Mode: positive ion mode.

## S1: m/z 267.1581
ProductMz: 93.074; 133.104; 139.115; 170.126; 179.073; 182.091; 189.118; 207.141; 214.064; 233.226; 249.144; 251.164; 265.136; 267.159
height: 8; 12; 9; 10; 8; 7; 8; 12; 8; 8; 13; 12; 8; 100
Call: Best ion formula, uncertain: C15H23O4+. RT 214 s.

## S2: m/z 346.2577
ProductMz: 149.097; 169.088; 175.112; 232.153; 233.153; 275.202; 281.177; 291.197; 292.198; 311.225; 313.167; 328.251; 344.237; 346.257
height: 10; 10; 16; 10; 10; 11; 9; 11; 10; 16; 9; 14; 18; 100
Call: Best ion formula, uncertain: C18H36NO5+. A better scan would help confirm this. RT 216 s.

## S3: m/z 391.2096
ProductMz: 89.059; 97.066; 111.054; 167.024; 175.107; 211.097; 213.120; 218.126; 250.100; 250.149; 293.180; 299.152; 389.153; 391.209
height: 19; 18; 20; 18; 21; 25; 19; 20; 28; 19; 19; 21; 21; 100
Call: Best ion formula, uncertain: C20H32NaO6+. A better scan would help confirm this. Much of the strong signal is not assigned to this ion. RT 218 s.

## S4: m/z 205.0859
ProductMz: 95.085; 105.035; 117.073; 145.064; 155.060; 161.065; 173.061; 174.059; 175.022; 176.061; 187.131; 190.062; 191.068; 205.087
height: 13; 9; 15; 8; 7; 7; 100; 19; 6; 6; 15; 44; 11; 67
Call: Best ion formula, uncertain: C12H13O3+. A better scan would help confirm this. RT 218 s.

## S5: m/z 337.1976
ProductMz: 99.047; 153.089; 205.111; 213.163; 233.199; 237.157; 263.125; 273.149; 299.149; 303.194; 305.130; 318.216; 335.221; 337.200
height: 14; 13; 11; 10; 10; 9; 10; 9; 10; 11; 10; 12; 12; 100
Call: Best ion formula, uncertain: C17H30NaO5+. This ion alone may not settle the call. RT 223 s.

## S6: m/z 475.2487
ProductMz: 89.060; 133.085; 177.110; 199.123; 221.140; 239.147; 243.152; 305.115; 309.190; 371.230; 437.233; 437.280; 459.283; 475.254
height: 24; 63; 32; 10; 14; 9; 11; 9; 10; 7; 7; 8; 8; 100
assignment: C4H9O2+; C6H13O3+; -; -; C10H21O5+; C10H23O6+; -; -; C14H29O7+; -; C18H38NaO10+; -; -; -
Call: C21H40NaO10+; most likely C21H40O10 as [M+Na]+. No structure assigned. This ion alone may not settle the call. Estimated probability 0.75. RT 224 s.

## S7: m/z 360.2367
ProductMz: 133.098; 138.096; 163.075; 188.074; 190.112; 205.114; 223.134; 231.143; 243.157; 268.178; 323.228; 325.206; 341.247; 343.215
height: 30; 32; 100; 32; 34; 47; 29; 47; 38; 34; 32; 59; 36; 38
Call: Best ion formula, uncertain: C18H34NO6+. This spectrum alone may not be enough to confirm it. Much of the strong signal is not assigned to this ion. RT 215 s.

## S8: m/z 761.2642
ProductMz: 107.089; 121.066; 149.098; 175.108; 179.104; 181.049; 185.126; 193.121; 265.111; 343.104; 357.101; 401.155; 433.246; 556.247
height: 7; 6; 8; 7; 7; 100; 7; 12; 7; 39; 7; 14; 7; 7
assignment: -; C8H9O+; -; -; -; C9H9O4+; -; C12H17O2+; -; C15H19O9+; C12H21O12+; C29H21O2+; C21H37O9+; -
Call: Best ion formula, uncertain: C37H45O17+. Estimated probability 0.58. RT 216 s.

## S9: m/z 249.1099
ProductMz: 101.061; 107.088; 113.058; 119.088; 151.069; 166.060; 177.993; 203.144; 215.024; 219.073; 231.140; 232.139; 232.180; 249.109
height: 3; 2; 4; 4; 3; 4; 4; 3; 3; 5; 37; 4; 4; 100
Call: Best ion formula, uncertain: C12H18NaO4+. A better scan would help confirm this. RT 221 s.

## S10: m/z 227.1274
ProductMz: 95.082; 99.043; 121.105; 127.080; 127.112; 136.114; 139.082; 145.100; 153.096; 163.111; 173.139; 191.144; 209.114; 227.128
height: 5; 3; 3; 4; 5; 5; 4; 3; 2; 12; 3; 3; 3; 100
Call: The ion is C12H19O4+. RT 220 s.

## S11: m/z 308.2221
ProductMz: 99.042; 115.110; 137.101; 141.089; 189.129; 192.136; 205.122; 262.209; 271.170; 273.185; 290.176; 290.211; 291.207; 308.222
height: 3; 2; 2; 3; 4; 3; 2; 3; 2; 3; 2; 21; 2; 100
assignment: -; -; -; -; C13H17O+; -; C13H17O2+; -; -; C18H25O2+; -; C18H28NO2+; -; precursor
Call: Best ion formula, uncertain: C18H30NO3+. Estimated probability 0.88. RT 225 s.
Structure candidates for C18H29NO3 [M+H]+, most likely first: Viriditin, CCCCC(O)C=C(C)C=CC=CC(=O)N1CCCC1CO (0.10) | other (0.90)

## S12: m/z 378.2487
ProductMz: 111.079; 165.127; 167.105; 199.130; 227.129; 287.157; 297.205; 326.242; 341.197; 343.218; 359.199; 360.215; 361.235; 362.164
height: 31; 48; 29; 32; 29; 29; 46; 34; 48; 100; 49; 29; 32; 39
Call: Best ion formula, uncertain: C18H36NO7+. This spectrum alone may not be enough to confirm it. Much of the strong signal is not assigned to this ion. RT 219 s.

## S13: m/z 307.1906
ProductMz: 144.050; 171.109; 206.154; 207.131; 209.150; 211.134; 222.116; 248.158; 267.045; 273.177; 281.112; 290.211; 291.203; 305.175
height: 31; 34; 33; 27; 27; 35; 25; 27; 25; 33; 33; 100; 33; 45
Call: Best ion formula, uncertain: C18H27O4+. A better scan would help confirm this. Much of the strong signal is not assigned to this ion. RT 225 s.

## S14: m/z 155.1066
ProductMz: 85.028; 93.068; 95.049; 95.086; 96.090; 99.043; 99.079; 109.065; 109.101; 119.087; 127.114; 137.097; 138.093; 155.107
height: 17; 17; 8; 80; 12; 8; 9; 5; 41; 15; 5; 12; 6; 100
assignment: C4H5O2+; -; C6H7O+; C7H11+; -; C5H7O2+; -; C7H9O+; C8H13+; -; -; -; -; precursor
Call: C9H15O2+; most likely C9H14O2 as [M+H]+. No structure assigned. Class: Lactones. A better scan would help confirm this. Estimated probability 0.92. RT 214 s.
Structure candidates for C9H14O2 [M+H]+, most likely first: Octahydrocoumarin, trans-(-)-, O=C1CCC2CCCCC2O1 (0.30) | 5-pent-1-enyloxolan-2-one, CCCC=CC1CCC(=O)O1 (0.16) | 5-(3-methylbut-1-enyl)oxolan-2-one, CC(C)C=CC1CCC(=O)O1 (0.04) | 5-(2,2-dimethylcyclopropyl)oxolan-2-one, CC1(C)CC1C1CCC(=O)O1 (0.03) | other (0.47)

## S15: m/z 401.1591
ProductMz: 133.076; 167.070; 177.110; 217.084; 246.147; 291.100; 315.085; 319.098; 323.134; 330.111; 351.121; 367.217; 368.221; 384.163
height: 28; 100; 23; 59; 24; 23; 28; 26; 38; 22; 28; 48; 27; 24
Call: Best ion formula, uncertain: C22H25O7+. RT 217 s.

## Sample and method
Species: Homo sapiens
Mass spectrometer: maXis
Preparation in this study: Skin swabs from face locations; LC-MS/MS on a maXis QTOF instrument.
Treatment: Colgate facial cleanser
Time: day 1, 4 hours after first use
Material: facial skin swab
Data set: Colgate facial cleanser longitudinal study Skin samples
Tags: Facial cleanser, skin, temporal
